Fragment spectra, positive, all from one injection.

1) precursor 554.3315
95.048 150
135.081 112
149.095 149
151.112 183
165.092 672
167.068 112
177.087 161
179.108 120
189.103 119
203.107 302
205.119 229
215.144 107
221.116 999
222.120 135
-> Small ions: 151.112 C10H15O+, 135.081 C9H11O+. RT 3.3 min.

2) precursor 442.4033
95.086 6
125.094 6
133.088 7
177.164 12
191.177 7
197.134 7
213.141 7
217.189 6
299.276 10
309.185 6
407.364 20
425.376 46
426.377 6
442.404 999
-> Precursor loses NH3 to 425.376. Peaks explained: 425.376 C30H49O+, 177.164 C13H21+, 95.086 C7H11+. Tentative composition C30H52NO+. RT 3.3 min.

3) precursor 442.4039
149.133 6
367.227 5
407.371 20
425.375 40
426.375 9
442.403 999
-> Tentative composition C30H52NO+. RT 3.4 min.

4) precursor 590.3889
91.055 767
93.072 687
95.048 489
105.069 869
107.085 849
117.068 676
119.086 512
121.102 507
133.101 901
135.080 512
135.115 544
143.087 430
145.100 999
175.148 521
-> Small ions: 119.086 C9H11+, 105.069 C8H9+. RT 3.4 min.

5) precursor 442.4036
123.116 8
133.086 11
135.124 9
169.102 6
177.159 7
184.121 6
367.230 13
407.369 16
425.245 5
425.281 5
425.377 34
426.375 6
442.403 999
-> Precursor loses NH3 to 425.377. Tentative composition C30H52NO+. RT 3.4 min.

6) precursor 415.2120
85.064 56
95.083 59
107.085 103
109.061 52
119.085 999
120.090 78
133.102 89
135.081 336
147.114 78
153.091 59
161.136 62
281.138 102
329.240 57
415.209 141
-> Main product ions: 281.138 C15H21O5+, 153.091 C9H13O2+, 135.081 C9H11O+, 119.085 C9H11+, 107.085 C8H11+. Tentative composition C24H31O6+. RT 3.6 min.

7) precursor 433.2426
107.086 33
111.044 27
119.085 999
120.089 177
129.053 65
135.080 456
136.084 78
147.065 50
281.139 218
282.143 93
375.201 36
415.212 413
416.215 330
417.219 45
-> Small ions: 135.080 C9H11O+, 119.085 C9H11+. Ranked ion formulas (unconfirmed): C22H33N4O5+ (69% of fragment height). RT 3.7 min.

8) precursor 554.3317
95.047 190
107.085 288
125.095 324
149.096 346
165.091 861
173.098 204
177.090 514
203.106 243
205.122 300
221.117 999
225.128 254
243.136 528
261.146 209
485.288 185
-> Small ions: 107.085 C8H11+. RT 3.7 min.

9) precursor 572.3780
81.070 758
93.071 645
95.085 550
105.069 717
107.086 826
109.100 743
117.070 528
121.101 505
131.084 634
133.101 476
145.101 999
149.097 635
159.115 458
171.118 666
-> Fragment formulas: 145.101 C11H13+, 107.086 C8H11+. Tentative composition C30H54NO9+. RT 3.8 min.

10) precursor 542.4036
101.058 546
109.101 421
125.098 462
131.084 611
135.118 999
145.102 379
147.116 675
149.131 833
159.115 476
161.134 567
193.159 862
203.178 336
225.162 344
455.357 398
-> Fragments: 193.159 C13H21O+, 145.102 C11H13+, 109.101 C8H13+. Tentative composition C30H56NO7+. RT 3.8 min.

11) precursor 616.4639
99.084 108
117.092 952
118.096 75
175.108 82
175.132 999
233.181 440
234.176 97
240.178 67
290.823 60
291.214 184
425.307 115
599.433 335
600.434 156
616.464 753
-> Fragments: 175.132 C9H19O3+, 117.092 C6H13O2+. Tentative composition C30H66NO11+. RT 3.9 min.
Possible structures for C30H62O11 [M+NH4]+ (probability): PPG (10), CC(O)COC(C)COC(C)COC(C)COC(C)COC(C)COC(C)COC(C)COC(C)COC(C)CO, p=0.13; something else, p=0.87

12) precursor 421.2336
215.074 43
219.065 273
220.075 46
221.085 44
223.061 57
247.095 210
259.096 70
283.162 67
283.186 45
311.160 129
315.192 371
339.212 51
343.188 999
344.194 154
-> Main product ions: 315.192 C15H27N2O5+, 219.065 C12H11O4+. Tentative composition C22H33N2O6+. RT 4.1 min.

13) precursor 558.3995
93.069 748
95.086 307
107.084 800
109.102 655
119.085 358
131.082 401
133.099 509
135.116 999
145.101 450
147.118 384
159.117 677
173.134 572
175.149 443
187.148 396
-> Composition C30H56NO8+; not identified further. This ion alone may not settle the call. RT 4.1 min.

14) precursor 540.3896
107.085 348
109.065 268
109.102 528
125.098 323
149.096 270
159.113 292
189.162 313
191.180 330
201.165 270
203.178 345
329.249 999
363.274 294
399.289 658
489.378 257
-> Fragment formulas: 363.274 C19H39O6+, 109.102 C8H13+, 107.085 C8H11+. Tentative composition C30H54NO7+. RT 4.2 min.

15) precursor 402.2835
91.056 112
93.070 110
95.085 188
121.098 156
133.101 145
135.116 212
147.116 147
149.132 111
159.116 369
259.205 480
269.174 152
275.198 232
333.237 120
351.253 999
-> Peaks explained: 259.205 C18H27O+, 95.085 C7H11+. Ion C21H40NO6+, likely [M+NH4]+ of C21H36O6; structure open. RT 4.2 min.

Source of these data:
Source given for the study: eudicotyledons
Acquired on: Maxis II q-TOF
Preparation in this study: Plant extracts analysed on a Maxis II q-TOF with MS2 acquisition; solvent blanks and pooled QC injections interspersed.
Project: Various plant parts
Keywords: Euphorbia, LC-MS
